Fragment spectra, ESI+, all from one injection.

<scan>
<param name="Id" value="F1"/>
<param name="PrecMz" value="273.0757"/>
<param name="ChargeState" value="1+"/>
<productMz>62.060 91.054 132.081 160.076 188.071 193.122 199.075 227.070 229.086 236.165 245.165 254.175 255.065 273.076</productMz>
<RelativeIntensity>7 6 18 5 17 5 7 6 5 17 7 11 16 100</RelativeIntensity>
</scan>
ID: Composition C15H13O5+; not identified further. A better scan would help confirm this. Retention time: 274 s.

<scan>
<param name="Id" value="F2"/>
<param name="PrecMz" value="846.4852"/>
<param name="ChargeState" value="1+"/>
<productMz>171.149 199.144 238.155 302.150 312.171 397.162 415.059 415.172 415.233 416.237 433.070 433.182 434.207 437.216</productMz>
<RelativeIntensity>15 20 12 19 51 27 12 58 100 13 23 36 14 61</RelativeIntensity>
<label>"C9H19N2O+" "C10H19N2O2+" "C12H20N3O2+" "C16H20N3O3+" "C18H22N3O2+" "C19H21N6O4+" "" "C19H23N6O5+" "C21H35O8+" "" "" "" "C25H28N3O4+" ""</label>
</scan>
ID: Likely Tentoxin, CC(C)CC1NC(=O)C(C)N(C)C(=O)CNC(=O)C(=Cc2ccccc2)N(C)C1=O or a close isomer (C22H30N4O4, [2M+NH4]+). This ion alone may not settle the call. Estimated probability 0.75. Retention time: 275 s.

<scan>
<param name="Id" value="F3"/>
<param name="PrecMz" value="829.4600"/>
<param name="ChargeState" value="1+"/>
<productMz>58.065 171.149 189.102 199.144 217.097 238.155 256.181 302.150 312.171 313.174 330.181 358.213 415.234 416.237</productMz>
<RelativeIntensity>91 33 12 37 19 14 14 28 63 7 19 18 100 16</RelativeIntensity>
<label>"C3H8N+" "C9H19N2O+" "C11H13N2O+" "C10H19N2O2+" "C12H13N2O2+" "C12H20N3O2+" "C16H22N3+" "C16H20N3O3+" "C18H22N3O2+" "" "C18H24N3O3+" "C20H28N3O3+" "" ""</label>
</scan>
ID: Best ion formula, uncertain: C44H61N8O8+. Estimated probability 0.81. Retention time: 274 s.

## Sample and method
Organism: Alternaria
Mass spectrometer: Q Exactive
This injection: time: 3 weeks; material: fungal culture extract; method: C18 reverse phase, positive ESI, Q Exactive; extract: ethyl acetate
Study: Chemical and Genetic Fungal Diversity
MassIVE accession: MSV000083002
